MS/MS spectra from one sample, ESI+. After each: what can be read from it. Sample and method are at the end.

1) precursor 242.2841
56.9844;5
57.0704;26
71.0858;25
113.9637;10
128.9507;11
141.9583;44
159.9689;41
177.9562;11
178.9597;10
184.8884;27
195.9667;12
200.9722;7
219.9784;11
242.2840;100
Ion formula C16H36N+; adduct and structure open. Much of the strong signal is not assigned to this ion. Retention time: 1049 s.

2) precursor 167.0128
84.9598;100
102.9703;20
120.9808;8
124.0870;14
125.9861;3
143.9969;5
Likely calcium adduct ion: CaC5H7N2O2+. Retention time: 1049 s.

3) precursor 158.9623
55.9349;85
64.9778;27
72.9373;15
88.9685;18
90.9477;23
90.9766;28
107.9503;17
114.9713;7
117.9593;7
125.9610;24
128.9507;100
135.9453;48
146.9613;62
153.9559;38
Likely inorganic or metal-containing ion. Retention time: 1049 s.

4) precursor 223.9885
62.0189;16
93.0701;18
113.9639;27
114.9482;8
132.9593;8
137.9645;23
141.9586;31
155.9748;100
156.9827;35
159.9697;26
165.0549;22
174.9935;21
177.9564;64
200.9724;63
Likely inorganic or metal-containing ion. Retention time: 1050 s.

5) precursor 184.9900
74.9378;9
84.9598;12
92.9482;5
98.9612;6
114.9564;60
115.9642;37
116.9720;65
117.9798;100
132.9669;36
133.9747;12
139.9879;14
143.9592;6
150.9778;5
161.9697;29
Likely inorganic or metal-containing ion. Retention time: 1051 s.

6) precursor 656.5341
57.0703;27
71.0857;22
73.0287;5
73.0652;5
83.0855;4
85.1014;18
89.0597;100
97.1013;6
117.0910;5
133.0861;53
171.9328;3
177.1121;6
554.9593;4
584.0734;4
[M+NH4]+ of C34H70O10; probably CCCCCCCCCCCCCCCCOCCOCCOCCOCCOCCOCCOCCOCCOCCO or a near isomer. Retention time: 1048 s.
Fragment ions: 57.0703 C4H9+; 71.0857 C5H11+; 73.0287 C3H5O2+; 73.0652 C4H9O+; 83.0855 C6H11+; 85.1014 C6H13+; 97.1013 C7H13+; 117.0910 C6H13O2+
Ranked candidates for C34H70O10 [M+NH4]+: 0.71 CCCCCCCCCCCCCCCCOCCOCCOCCOCCOCCOCCOCCOCCOCCO; 0.29 something else

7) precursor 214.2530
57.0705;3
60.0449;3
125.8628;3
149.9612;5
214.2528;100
Ion formula C14H32N+; adduct and structure open. Retention time: 1052 s.

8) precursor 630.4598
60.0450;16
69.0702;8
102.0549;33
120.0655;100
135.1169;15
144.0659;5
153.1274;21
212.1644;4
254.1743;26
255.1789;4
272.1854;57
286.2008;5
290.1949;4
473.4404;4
Small ions: 153.1274 C10H17O+, 135.1169 C10H15+, 120.0655 C4H10NO3+, 102.0549 C4H8NO2+, 69.0702 C5H9+, 60.0450 C2H6NO+. Candidate ion formulas, none certain: C34H64NO9+ (score 0.12, explains 83%). Retention time: 1052 s.

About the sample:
Instrument: Q-Exactive plus
Run details: dose: concentration level 1; run type: standard; method: MS1 resolution 17K, TOP8; material: NIH standard mixture
Project: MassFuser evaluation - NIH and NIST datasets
